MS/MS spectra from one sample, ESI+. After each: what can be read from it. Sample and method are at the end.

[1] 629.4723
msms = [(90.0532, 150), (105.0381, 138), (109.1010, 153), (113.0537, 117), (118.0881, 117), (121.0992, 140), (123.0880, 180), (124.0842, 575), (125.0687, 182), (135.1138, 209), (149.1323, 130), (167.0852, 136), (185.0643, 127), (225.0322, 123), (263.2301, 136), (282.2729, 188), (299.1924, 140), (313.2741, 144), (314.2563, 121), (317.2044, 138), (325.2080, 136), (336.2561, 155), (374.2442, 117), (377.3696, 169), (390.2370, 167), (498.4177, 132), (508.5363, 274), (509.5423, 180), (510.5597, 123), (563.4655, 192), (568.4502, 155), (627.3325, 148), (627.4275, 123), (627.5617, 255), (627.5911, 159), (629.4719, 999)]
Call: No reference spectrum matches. No formula scored well. Fragments with one fitting formula: 149.1323 C11H17+, 109.1010 C8H13+. Retention time: 10.5 min.

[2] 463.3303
msms = [(127.0782, 27), (135.1170, 28), (165.1640, 31), (189.0480, 27), (223.0798, 45), (226.0963, 28), (229.2122, 36), (235.0809, 31), (238.0721, 28), (239.0791, 220, "C14H11N2O2+"), (239.1290, 39), (242.2811, 48), (243.2816, 28), (251.0796, 999, "C15H11N2O2+"), (251.9483, 35), (252.0813, 320), (253.0903, 38), (254.1046, 39), (269.3002, 29), (271.1041, 30), (305.1490, 30), (313.6691, 31), (322.1618, 31), (322.1975, 32), (333.1963, 36), (335.1972, 28), (347.2120, 36), (350.1972, 437, "C22H26N2O2+•"), (351.2035, 539, "C22H27N2O2+"), (352.2048, 171), (353.2025, 52), (364.2068, 30), (388.2615, 37), (461.3199, 33), (461.3957, 58), (463.3297, 102, "C30H43N2O2+ (precursor)")]
Call: [M+H]+ of C30H42N2O2; a weak lead is 1,4-bis(octylamino)anthracene-9,10-dione, CCCCCCCCNc1ccc(NCCCCCCCC)c2c1C(=O)c1ccccc1C2=O or something close to it. Retention time: 10.6 min.
Structure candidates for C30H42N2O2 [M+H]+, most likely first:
1,4-bis(octylamino)anthracene-9,10-dione, CCCCCCCCNc1ccc(NCCCCCCCC)c2c1C(=O)c1ccccc1C2=O, p=0.26
1,4-bis(2-ethylhexylamino)anthracene-9,10-dione, CCCCC(CC)CNc1ccc(NCC(CC)CCCC)c2c1C(=O)c1ccccc1C2=O, p=0.26
something else, p=0.48

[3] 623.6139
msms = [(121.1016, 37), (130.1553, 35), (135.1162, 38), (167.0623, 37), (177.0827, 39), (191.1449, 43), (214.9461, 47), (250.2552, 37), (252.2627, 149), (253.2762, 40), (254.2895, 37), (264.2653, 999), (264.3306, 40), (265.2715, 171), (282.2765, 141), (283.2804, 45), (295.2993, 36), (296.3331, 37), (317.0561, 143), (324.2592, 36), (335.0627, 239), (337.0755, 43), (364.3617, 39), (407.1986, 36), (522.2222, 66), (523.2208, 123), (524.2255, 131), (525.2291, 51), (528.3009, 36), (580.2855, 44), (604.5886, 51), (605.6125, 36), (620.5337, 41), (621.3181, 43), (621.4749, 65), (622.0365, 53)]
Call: Best ion formula, uncertain: C40H80NO3+. The selected precursor is its M+1 isotope peak. Retention time: 10.9 min.

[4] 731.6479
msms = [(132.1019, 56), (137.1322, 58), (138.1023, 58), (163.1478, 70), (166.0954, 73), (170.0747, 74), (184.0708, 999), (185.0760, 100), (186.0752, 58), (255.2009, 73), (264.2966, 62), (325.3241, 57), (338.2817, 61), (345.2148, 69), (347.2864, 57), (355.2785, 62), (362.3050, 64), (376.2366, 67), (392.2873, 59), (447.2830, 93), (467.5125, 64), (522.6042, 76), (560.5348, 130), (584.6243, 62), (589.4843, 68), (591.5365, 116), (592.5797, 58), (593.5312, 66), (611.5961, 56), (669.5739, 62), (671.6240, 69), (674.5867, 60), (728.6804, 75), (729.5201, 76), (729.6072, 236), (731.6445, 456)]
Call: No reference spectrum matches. No formula scored well. Fragments with one fitting formula: 163.1478 C12H19+, 137.1322 C10H17+, 132.1019 C6H14NO2+. Retention time: 11.0 min.

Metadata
Source given for the study: Homo sapiens
Acquired on: maXis
Study design: Sputum from cystic fibrosis patients was cultured at different pH values (5 to 8.5) to see how pH changes the sputum metabolome. Each patient sample is compared across the pH series, with uncultured sputum and a control series (Con) also included.
Dose: pH 8
Data set: WinCF pH Experiment Dec 2015
Accession: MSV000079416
